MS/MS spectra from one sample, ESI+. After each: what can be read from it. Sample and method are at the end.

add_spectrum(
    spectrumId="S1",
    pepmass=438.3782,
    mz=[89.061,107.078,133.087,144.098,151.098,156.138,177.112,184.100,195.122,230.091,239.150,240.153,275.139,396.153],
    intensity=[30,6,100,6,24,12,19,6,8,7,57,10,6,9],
    assignment=["","","","","C6H15O4+","C9H18NO+","","","C8H19O5+","","C10H23O6+","","",""]
)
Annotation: Tentative composition C23H52NO6+. (p = 0.58). Retention 493 s.
Structure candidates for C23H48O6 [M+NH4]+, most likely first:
2-[2-[2-[2-(2-tridecoxyethoxy)ethoxy]ethoxy]ethoxy]ethanol, CCCCCCCCCCCCCOCCOCCOCCOCCOCCO: 0.30
other: 0.70

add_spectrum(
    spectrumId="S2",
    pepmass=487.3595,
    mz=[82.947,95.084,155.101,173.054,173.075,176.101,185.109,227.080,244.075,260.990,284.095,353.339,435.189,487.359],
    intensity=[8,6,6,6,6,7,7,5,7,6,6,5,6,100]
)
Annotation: Tentative composition C25H52NaO7+. Another ion of the same compound would help confirm this. Retention 496 s.

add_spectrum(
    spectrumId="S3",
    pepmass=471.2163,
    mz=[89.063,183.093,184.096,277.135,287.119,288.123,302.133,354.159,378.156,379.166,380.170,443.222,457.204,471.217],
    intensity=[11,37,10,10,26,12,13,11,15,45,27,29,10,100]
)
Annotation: Mass differences fit CO to 443.222. Ranked ion formulas (unconfirmed): C22H35N2O7S+ (score 0.08, explains 96%). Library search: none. Retention 497 s.

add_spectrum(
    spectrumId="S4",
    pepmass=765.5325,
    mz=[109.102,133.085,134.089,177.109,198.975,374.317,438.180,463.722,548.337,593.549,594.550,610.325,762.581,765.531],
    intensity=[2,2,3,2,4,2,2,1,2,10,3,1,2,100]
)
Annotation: Tentative composition C38H78NaO13+. Another ion of the same compound would help confirm this. Retention 499 s.

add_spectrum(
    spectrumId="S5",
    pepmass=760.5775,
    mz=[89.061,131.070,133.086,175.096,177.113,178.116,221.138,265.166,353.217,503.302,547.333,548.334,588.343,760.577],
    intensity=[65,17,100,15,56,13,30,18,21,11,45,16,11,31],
    assignment=["C4H9O2+","C6H11O3+","C6H13O3+","C8H15O4+","C8H17O4+","","C10H21O5+","C12H25O6+","C16H33O8+","","C24H51O13+","","","C38H82NO13+ precursor"]
)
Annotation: Tentative composition C38H82NO13+. (p = 0.53). Retention 499 s.
Structure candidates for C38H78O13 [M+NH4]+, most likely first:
CCCCCCCCCCCCCCOCCOCCOCCOCCOCCOCCOCCOCCOCCOCCOCCOCCO: 0.19
other: 0.81

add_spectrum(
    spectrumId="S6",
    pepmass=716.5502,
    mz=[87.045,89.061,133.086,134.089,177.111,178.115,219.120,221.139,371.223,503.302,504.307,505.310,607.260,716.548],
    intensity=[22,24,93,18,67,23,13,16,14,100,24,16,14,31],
    assignment=["C4H7O2+","C4H9O2+","C6H13O3+","","C8H17O4+","","C17H15+","C10H21O5+","C23H31O4+","C22H47O12+","","","","C36H78NO12+ precursor"]
)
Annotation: Tentative composition C36H78NO12+. A better scan would help confirm this. (p = 0.73). Retention 501 s.
Structure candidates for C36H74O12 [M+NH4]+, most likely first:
CCCCCCCCCCCCCCOCCOCCOCCOCCOCCOCCOCCOCCOCCOCCOCCO: 0.13
other: 0.87

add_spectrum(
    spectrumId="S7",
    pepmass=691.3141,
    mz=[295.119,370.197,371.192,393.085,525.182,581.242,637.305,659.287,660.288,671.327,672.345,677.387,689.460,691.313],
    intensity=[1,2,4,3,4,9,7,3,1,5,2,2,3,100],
    assignment=["","","","","","","","C33H50NaO8P2+","","","","","","C34H54NaO9P2+ precursor"]
)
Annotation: Tentative composition C34H54NaO9P2+. Another ion of the same compound would help confirm this. (p = 0.60). Retention 505 s.

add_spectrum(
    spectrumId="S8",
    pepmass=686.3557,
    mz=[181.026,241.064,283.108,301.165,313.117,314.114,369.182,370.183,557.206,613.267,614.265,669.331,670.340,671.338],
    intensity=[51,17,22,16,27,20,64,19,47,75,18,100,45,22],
    assignment=["C5H10O5P+","","C14H20O4P+","C15H25O6+","","","","","C26H39O9P2+","C30H47O9P2+","C29H46NO9P2+","C34H55O9P2+","",""]
)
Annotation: Tentative composition C34H58NO9P2+. (p = 0.80). Retention 512 s.

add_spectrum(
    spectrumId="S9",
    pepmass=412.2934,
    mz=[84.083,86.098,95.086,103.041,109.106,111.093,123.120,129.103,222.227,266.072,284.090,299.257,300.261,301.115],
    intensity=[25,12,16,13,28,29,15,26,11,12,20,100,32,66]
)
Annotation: Small ions: 111.093 C6H11N2+, 86.098 C5H12N+. No confident formula. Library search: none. Retention 520 s.

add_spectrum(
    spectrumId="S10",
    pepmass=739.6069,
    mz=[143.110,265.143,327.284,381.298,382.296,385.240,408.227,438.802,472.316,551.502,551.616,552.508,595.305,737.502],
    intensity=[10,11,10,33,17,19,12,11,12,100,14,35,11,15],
    assignment=["","C15H21O4+","","C23H41O4+","","C24H33O4+","","","","C35H67O4+","C38H79O+","","",""]
)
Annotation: Tentative composition C44H83O8+. (p = 0.60). Retention 523 s.

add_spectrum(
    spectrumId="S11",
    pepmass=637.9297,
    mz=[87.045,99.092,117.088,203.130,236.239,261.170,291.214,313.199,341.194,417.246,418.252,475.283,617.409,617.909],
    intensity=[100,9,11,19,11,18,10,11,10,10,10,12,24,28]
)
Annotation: Small ions: 99.092 C5H11N2+, 87.045 C4H7O2+. No confident formula. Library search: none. Retention 533 s.

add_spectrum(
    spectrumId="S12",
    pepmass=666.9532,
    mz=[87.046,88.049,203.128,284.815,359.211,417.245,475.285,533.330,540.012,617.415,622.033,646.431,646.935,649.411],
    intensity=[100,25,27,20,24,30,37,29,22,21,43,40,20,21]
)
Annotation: Small ions: 87.046 C4H7O2+. No confident formula. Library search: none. Retention 541 s.

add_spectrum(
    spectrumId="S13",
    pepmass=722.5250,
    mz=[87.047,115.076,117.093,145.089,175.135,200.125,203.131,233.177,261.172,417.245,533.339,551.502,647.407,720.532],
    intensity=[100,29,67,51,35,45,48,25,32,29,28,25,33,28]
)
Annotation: Small ions: 117.093 C6H13O2+. No confident formula. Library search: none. Retention 552 s.

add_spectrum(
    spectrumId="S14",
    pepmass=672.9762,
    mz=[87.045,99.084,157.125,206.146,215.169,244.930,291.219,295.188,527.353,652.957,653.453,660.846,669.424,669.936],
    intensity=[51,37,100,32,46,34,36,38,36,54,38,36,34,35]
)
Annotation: Small ions: 157.125 C9H17O2+, 87.045 C4H7O2+. No confident formula. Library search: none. Retention 561 s.

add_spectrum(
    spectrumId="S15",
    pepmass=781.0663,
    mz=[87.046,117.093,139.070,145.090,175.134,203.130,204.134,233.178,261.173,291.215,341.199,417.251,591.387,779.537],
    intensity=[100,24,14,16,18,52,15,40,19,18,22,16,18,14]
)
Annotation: Small ions: 117.093 C6H13O2+, 87.046 C4H7O2+. No confident formula. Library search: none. Retention 565 s.

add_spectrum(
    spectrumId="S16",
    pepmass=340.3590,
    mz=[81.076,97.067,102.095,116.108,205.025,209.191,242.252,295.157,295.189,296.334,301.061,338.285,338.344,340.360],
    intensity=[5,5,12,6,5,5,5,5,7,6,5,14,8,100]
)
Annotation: Small ions: 97.067 C6H9O+. No confident formula. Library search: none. Retention 568 s.

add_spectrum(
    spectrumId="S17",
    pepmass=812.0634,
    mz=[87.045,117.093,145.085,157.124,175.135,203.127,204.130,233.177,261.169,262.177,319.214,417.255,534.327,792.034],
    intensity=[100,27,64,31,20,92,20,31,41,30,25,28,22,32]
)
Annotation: Small ions: 87.045 C4H7O2+. No confident formula. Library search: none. Retention 572 s.

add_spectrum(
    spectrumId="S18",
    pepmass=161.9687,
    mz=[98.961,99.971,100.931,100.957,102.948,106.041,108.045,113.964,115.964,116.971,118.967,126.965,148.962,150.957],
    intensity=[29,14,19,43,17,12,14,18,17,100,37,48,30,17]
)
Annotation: Reads as inorganic or metal-containing ion. A better scan would help confirm this. (p = 0.76). Retention 601 s.

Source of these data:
Sample origin: Staphylococcus aureus
MS platform: maxis
Preparation in this study: Untargeted reversed-phase C18 HRLC-MS/MS on a Bruker maxis instrument.
Medium: RPMI
Data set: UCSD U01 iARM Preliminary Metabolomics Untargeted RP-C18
